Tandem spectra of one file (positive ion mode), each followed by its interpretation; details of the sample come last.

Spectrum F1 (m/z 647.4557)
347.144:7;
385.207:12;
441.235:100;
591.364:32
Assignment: Ion formula C42H64O3P+; adduct and structure open. This scan alone may not settle the call. Eluted at 1465 s.

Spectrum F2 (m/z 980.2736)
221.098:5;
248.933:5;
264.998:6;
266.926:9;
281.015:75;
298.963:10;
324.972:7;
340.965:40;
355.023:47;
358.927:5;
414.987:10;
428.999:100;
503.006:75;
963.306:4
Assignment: Likely siloxane background ion. This scan alone may not settle the call. Confidence 0.93. Eluted at 1466 s.

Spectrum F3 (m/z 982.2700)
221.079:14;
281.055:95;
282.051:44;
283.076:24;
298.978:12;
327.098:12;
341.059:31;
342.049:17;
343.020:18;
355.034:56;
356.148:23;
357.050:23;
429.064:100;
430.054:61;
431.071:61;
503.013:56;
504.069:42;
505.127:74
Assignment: Likely siloxane background ion. This scan alone may not settle the call. Confidence 0.93. Eluted at 1468 s.

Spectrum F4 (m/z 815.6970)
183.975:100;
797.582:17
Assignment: Ion formula C47H96N2O6P+; adduct and structure open. This scan alone may not settle the call. Eluted at 1468 s.

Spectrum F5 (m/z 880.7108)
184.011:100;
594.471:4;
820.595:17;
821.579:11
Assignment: Ion formula C52H99NO7P+; adduct and structure open. This scan alone may not settle the call. Much of the strong signal is not assigned to this ion. Eluted at 1477 s.

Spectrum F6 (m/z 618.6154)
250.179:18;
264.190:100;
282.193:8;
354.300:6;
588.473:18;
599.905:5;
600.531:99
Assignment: Ion formula C41H80NO2+; adduct and structure open. This scan alone may not settle the call. Much of the strong signal is not assigned to this ion. Eluted at 1482 s.

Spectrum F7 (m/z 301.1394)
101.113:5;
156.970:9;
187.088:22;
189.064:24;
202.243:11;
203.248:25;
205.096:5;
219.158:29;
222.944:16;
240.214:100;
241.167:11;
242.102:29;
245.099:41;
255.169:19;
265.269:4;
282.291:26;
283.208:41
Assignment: Ion formula C16H22NaO4+; adduct and structure open. Another ion of the same compound would help confirm this. Eluted at 1485 s.

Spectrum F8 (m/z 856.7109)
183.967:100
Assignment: Ion formula C50H99NO7P+; adduct and structure open. This scan alone may not settle the call. Much of the strong signal is not assigned to this ion. Eluted at 1487 s.

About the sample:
Species: Homo sapiens
Acquired on: LTQ Velos ETD
Study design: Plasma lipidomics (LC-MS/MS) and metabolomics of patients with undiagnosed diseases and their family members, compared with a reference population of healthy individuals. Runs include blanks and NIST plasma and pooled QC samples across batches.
Method: LC-MS/MS lipidomics, positive mode
Material: blood plasma
Clinical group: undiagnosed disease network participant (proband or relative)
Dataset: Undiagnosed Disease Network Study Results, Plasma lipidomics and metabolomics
